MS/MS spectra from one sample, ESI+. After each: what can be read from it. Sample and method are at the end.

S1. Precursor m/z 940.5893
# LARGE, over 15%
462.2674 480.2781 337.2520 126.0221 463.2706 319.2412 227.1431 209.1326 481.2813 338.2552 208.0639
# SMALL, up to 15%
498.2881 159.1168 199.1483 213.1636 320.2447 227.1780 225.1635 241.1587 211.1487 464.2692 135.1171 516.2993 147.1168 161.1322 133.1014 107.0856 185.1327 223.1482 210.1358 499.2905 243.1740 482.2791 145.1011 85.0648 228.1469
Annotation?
Low-mass fragments fit 159.1168 C12H15+, 135.1171 C10H15+. Observed at 215 s.

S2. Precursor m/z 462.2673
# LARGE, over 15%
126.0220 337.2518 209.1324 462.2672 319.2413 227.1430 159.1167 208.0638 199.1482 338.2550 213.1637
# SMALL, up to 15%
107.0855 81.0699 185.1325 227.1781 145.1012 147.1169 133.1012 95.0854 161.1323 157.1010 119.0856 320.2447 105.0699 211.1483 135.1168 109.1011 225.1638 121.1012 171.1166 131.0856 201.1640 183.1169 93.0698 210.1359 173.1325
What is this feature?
Peaks explained: 337.2518 C24H33O+, 126.0220 C2H8NO3S+. Best ion formula, uncertain: C26H40NO4S+. Observed at 216 s.

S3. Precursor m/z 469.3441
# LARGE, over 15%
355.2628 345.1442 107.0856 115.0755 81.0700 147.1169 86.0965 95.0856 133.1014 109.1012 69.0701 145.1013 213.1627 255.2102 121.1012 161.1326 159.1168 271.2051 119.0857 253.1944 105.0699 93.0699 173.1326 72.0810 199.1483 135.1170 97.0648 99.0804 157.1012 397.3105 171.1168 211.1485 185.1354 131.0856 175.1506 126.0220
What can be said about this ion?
Low-mass fragments fit 147.1169 C11H15+, 133.1014 C10H13+, 115.0755 C6H11O2+, 109.1012 C8H13+, 107.0856 C8H11+, 95.0856 C7H11+, 86.0965 C5H12N+, 81.0700 C6H9+. Observed at 216 s.

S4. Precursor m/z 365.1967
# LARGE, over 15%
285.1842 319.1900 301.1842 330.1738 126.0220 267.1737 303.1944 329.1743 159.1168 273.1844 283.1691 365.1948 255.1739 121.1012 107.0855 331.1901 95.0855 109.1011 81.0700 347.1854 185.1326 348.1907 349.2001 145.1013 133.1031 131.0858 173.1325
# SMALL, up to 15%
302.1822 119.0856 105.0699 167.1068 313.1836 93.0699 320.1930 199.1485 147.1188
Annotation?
Fragment formulas: 319.1900 C19H27O4+, 303.1944 C19H27O3+, 285.1842 C19H25O2+, 267.1737 C19H23O+. Ion C20H29O6+, likely [M+H]+ of C20H28O6; structure open. Observed at 217 s.

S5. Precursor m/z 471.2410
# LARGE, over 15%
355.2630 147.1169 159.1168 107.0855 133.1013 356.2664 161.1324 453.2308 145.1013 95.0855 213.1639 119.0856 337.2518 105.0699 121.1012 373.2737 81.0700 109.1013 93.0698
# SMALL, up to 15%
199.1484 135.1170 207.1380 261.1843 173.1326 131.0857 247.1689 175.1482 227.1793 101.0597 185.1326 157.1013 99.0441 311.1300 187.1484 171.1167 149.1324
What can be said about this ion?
Peaks explained: 453.2308 C24H37O6S+, 161.1324 C12H17+, 159.1168 C12H15+, 147.1169 C11H15+, 133.1013 C10H13+, 107.0855 C8H11+. Best ion formula, uncertain: C24H39O7S+. Observed at 218 s.

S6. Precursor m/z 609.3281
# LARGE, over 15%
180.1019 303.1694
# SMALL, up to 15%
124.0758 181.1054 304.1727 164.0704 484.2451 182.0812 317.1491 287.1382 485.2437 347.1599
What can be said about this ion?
Fragment formulas: 303.1694 C17H23N2O3+, 180.1019 C10H14NO2+, 124.0758 C7H10NO+. Best ion formula, uncertain: C33H45N4O7+. Likely class: Tetrapyrroles and derivatives. Observed at 219 s.

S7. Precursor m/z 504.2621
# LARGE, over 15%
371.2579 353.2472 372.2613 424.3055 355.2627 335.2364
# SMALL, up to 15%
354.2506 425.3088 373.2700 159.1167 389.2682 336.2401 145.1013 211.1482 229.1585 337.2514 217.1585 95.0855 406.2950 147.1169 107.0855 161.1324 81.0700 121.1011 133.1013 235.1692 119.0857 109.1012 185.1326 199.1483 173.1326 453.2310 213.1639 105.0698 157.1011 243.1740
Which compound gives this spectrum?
Assigned ions: 424.3055 C24H42NO5+, 159.1167 C12H15+, 145.1013 C11H13+. Best ion formula, uncertain: C24H42NO8S+. Observed at 220 s.

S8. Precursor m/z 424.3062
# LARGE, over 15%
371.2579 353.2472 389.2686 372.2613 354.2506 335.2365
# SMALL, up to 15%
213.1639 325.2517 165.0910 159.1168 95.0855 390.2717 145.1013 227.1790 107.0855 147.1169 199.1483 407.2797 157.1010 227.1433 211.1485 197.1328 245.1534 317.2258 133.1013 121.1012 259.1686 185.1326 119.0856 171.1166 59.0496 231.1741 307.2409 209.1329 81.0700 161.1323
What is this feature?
Fragments: 389.2686 C24H37O4+, 371.2579 C24H35O3+, 353.2472 C24H33O2+. Likely 3-alpha-7-beta-12-keto, CC(CCC(=O)O)C1CCC2C3C(O)CC4CC(O)CCC4(C)C3CC(=O)C12C or a close isomer (C24H38O5, [M+NH4]+). Likely class: Steroids and steroid derivatives. Observed at 220 s.
Chance of each structure for C24H38O5 [M+NH4]+: 3-alpha-7-beta-12-keto, CC(CCC(=O)O)C1CCC2C3C(O)CC4CC(O)CCC4(C)C3CC(=O)C12C (47%); CC(CCC(=O)O)C1CCC2C3C(=O)C(O)C4CC(O)CCC4(C)C3CCC12C (5%); 3alpha,12beta-Dihydroxy-11-oxo-5beta-cholan-24-oic Acid, CC(CCC(=O)O)C1CCC2C3CCC4CC(O)CCC4(C)C3C(=O)C(O)C12C (4%); CC(CCC(=O)O)C1CCC2C3OC(=O)CC4CC(O)CCC4(C)C3CCC12C (3%); CC(CCC(=O)O)C1CC(=O)C2C3CCC4CC(O)CCC4(C)C3CC(O)C12C (3%); something else (38%)

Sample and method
Sample origin: Mus musculus
Mass spectrometer: Q-Exactive
Preparation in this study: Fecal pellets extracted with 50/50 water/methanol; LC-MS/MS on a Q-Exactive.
Dose: 6 weeks
Setting: On counter
Treatment: room air control
Latitude and longitude as deposited: 32.84 N, 117.26 W
Cage: 7
Time: collection 4
Material: feces
Extract: 50/50 water/methanol
Genotype: LDLR knockout
Medium: high-fat diet
Dataset: Mouse Fecal Metabolites
Keywords: Mouse, Fecal, Feces
